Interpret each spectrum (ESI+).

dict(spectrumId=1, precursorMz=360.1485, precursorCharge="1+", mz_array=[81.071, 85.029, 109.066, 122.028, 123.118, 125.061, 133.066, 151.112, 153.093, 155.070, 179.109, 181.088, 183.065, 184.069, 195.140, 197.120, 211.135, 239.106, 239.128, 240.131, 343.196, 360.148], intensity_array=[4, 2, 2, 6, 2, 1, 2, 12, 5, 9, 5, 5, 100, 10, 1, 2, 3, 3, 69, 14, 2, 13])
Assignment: Low-mass fragments fit 155.070 C8H11O3+, 151.112 C10H15O+. Retention 3.3 min.

dict(spectrumId=2, precursorMz=807.3257, precursorCharge="1+", mz_array=[85.029, 184.076, 227.056, 271.043, 371.170, 412.451, 415.158, 416.163, 417.172, 441.108], intensity_array=[6, 5, 5, 28, 5, 5, 100, 13, 4, 4], assignment=["C4H5O2+", "", "C10H11O6+", "C9H12NaO8+", "C18H27O8+", "", "C17H28NaO10+", "", "C17H30NaO10+", ""])
Assignment: Likely formula C17H28O10 ([2M+Na]+, ion C34H56NaO20+). This ion alone may not settle the call. Retention 3.4 min.

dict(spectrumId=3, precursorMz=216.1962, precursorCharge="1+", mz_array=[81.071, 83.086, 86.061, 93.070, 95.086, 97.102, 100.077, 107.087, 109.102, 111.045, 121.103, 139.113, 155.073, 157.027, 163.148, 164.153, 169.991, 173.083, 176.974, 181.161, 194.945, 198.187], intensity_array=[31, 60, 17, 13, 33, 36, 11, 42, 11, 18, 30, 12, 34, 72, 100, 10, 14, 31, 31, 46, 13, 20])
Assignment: Composition C12H26NO2+; not identified further. This scan alone may not settle the call. Retention 3.4 min.

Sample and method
Sample origin: Zea mays
MS platform: Q-Exactive
Preparation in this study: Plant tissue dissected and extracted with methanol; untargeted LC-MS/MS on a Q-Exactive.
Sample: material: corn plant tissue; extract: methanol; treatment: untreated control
Project: Corn-Bacillus Interaction V
MassIVE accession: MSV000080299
